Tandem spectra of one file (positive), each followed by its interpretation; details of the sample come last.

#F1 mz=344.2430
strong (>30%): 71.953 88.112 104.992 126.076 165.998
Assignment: Ion formula probably C18H34NO5+. This scan alone may not settle the call. Much of the strong signal is not assigned to this ion. The spectrum may be mixed. Observed at 26.6 min. Energy setting: 30.

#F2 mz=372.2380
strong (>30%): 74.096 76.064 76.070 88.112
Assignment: Ion formula probably C19H34NO6+. Another ion of the same compound would help confirm this. The spectrum may be mixed. Observed at 26.6 min. Energy setting: 30.
Annotated peaks: 74.096 = C4H12N+ | 88.112 = C5H14N+

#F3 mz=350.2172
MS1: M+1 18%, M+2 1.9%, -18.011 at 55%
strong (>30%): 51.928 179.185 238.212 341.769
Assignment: The ion is C16H32NO7+. This scan alone may not settle the call. Much of the strong signal is not assigned to this ion. Observed at 26.6 min. Energy setting: 30.

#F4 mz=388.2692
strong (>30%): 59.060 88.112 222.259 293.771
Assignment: Ion formula probably C20H38NO6+. This scan alone may not settle the call. Much of the strong signal is not assigned to this ion. The spectrum may be mixed. Observed at 26.6 min. Energy setting: 30.

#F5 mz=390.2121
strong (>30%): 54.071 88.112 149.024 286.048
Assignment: Ion formula probably C18H32NO8+. This scan alone may not settle the call. The spectrum may be mixed. Observed at 26.6 min. Energy setting: 30.
Annotated peaks: 88.112 = C5H14N+ | 149.024 = C8H5O3+

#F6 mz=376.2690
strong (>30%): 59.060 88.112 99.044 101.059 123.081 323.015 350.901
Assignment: Ion formula probably C19H38NO6+. This scan alone may not settle the call. The spectrum may be mixed. Observed at 26.6 min. Energy setting: 30.
Annotated peaks: 88.112 = C5H14N+ | 99.044 = C5H7O2+ | 101.059 = C5H9O2+ | 123.081 = C8H11O+

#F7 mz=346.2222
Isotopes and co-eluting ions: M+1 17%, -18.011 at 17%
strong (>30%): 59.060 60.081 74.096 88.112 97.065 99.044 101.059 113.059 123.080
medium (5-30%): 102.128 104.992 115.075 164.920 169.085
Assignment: Ion formula probably C17H32NO6+. Another ion of the same compound would help confirm this. Observed at 26.6 min. Energy setting: 30.
Annotated peaks: 60.081 = C3H10N+ | 74.096 = C4H12N+ | 88.112 = C5H14N+ | 97.065 = C6H9O+ | 99.044 = C5H7O2+ | 101.059 = C5H9O2+ | 102.128 = C6H16N+ | 113.059 = C6H9O2+ | 115.075 = C6H11O2+ | 123.080 = C8H11O+ | 169.085 = C9H13O3+

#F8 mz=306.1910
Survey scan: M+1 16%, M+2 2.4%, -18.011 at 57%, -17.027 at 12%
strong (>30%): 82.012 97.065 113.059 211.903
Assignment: Ion formula probably C14H28NO6+. Observed at 26.6 min. Energy setting: 30.
Annotated peaks: 97.065 = C6H9O+ | 113.059 = C6H9O2+

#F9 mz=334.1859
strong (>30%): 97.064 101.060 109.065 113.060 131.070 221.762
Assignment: C15H28NO7+; most likely C15H24O7 as [M+NH4]+. No structure assigned. The spectrum may be mixed. Observed at 26.6 min. Energy setting: 30.
Annotated peaks: 97.064 = C6H9O+ | 101.060 = C5H9O2+ | 109.065 = C7H9O+ | 113.060 = C6H9O2+ | 131.070 = C6H11O3+

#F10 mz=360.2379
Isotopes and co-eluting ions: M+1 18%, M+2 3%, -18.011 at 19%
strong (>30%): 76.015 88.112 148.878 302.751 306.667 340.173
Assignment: Ion formula probably C18H34NO6+. This scan alone may not settle the call. Much of the strong signal is not assigned to this ion. Observed at 26.6 min. Energy setting: 30.

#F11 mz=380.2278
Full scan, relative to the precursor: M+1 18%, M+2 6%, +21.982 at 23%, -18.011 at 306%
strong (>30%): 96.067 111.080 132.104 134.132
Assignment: The ion is C17H34NO8+. This scan alone may not settle the call. Much of the strong signal is not assigned to this ion. Observed at 26.6 min. Energy setting: 30.

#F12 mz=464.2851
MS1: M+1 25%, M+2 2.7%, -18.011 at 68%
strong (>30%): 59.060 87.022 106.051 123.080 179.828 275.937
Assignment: Ion formula probably C22H42NO9+. This scan alone may not settle the call. Observed at 26.6 min. Energy setting: 30.

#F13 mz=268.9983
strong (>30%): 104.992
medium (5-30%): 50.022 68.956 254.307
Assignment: Probably not a sample metabolite as such: salt cluster ion, C6H9O6Na4+. This scan alone may not settle the call. The spectrum may be mixed. Observed at 26.6 min. Energy setting: 30.

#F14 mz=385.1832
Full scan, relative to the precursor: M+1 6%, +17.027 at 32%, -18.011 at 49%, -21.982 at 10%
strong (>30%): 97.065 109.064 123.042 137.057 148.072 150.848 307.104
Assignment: C17H30NaO8+; most likely C17H30O8 as [M+Na]+. No structure assigned. Another ion of the same compound would help confirm this. Observed at 26.6 min. Energy setting: 30.
Annotated peaks: 97.065 = C6H9O+ | 109.064 = C7H9O+ | 123.042 = C5H8NaO2+ | 137.057 = C6H10NaO2+

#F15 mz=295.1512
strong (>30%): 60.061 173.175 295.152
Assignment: Ion formula probably C14H24NaO5+. Another ion of the same compound would help confirm this. The spectrum may be mixed. Observed at 26.6 min. Energy setting: 30.

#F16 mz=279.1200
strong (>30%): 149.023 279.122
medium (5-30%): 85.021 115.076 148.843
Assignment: Ion formula probably C13H20NaO5+. Another ion of the same compound would help confirm this. The spectrum may be mixed. Observed at 26.6 min. Energy setting: 30.
Annotated peaks: 115.076 = C6H11O2+ | 149.023 = C8H5O3+ | 279.122 = C13H20NaO5+ precursor

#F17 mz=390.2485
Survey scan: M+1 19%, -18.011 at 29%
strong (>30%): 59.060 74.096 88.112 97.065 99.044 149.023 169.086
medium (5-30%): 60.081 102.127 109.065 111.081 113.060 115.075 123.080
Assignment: Ion formula probably C19H36NO7+. This scan alone may not settle the call. Observed at 26.7 min. Energy setting: 30.
Annotated peaks: 60.081 = C3H10N+ | 74.096 = C4H12N+ | 88.112 = C5H14N+ | 97.065 = C6H9O+ | 99.044 = C5H7O2+ | 102.127 = C6H16N+ | 109.065 = C7H9O+ | 111.081 = C7H11O+ | 113.060 = C6H9O2+ | 115.075 = C6H11O2+ | 123.080 = C8H11O+ | 149.023 = C8H5O3+ | 169.086 = C9H13O3+

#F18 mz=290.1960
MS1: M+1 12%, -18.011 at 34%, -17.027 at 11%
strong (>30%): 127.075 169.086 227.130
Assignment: Ion formula probably C14H28NO5+. This scan alone may not settle the call. Observed at 26.7 min. Energy setting: 30.

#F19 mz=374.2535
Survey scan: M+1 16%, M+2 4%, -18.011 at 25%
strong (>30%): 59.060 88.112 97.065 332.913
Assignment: Ion formula probably C19H36NO6+. This scan alone may not settle the call. Observed at 26.7 min. Energy setting: 30.
Annotated peaks: 88.112 = C5H14N+ | 97.065 = C6H9O+

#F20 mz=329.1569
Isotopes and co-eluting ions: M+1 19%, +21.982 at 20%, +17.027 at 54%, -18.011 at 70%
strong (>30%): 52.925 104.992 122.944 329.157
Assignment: Ion formula probably C14H26NaO7+. Another ion of the same compound would help confirm this. Much of the strong signal is not assigned to this ion. Observed at 26.7 min. Energy setting: 30.

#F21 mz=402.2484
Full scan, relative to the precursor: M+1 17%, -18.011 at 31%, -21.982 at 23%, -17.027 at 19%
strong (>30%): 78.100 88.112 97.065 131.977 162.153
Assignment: Ion formula probably C20H36NO7+. Another ion of the same compound would help confirm this. Much of the strong signal is not assigned to this ion. Observed at 26.7 min. Energy setting: 30.

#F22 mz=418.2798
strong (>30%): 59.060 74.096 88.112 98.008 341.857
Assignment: Ion formula probably C21H40NO7+. Another ion of the same compound would help confirm this. Much of the strong signal is not assigned to this ion. The spectrum may be mixed. Observed at 26.7 min. Energy setting: 30.

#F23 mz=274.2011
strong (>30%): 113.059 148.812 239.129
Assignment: Ion formula probably C14H28NO4+. This scan alone may not settle the call. The spectrum may be mixed. Observed at 26.7 min. Energy setting: 30.

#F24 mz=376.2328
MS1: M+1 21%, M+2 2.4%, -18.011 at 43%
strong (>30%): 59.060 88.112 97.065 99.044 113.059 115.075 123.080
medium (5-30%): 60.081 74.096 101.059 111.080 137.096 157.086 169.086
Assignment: Ion formula probably C18H34NO7+. Observed at 26.7 min. Energy setting: 30.
Annotated peaks: 97.065 = C6H9O+ | 99.044 = C5H7O2+ | 101.059 = C5H9O2+ | 111.080 = C7H11O+ | 113.059 = C6H9O2+ | 115.075 = C6H11O2+ | 123.080 = C8H11O+ | 137.096 = C9H13O+ | 157.086 = C8H13O3+ | 169.086 = C9H13O3+

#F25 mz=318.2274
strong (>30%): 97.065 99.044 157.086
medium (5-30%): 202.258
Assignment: Ion formula probably C16H32NO5+. The spectrum may be mixed. Observed at 26.7 min. Energy setting: 30.
Annotated peaks: 97.065 = C6H9O+ | 99.044 = C5H7O2+ | 157.086 = C8H13O3+

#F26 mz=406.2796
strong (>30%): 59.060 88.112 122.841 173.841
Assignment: Ion formula probably C20H40NO7+. This scan alone may not settle the call. Much of the strong signal is not assigned to this ion. The spectrum may be mixed. Observed at 26.7 min. Energy setting: 30.

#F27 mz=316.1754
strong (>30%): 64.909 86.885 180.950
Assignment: Ion formula probably C15H26NO6+. This scan alone may not settle the call. Much of the strong signal is not assigned to this ion. The spectrum may be mixed. Observed at 26.7 min. Energy setting: 30.

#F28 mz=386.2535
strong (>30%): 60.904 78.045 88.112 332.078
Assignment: Ion formula probably C20H36NO6+. This scan alone may not settle the call. The spectrum may be mixed. Observed at 26.7 min. Energy setting: 30.

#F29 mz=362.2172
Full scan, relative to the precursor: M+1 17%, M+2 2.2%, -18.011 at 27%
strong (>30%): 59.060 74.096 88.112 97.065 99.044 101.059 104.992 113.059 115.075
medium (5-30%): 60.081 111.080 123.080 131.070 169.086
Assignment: Ion formula probably C17H32NO7+. Observed at 26.7 min. Energy setting: 30.
Annotated peaks: 97.065 = C6H9O+ | 99.044 = C5H7O2+ | 101.059 = C5H9O2+ | 111.080 = C7H11O+ | 113.059 = C6H9O2+ | 115.075 = C6H11O2+ | 123.080 = C8H11O+ | 131.070 = C6H11O3+ | 169.086 = C9H13O3+

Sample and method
Organism or sample type: Caenorhabditis elegans
Acquired on: Thermo Orbitrap ID-X Tribrid
Sample metadata: material: whole worms (day 1 adults); medium: NGM plates with OP50, 51 mM NaCl; method: positive mode lipidomics, C18; genotype: wild type; time: day 1 adult; sample source: C.Elegans tissue
Data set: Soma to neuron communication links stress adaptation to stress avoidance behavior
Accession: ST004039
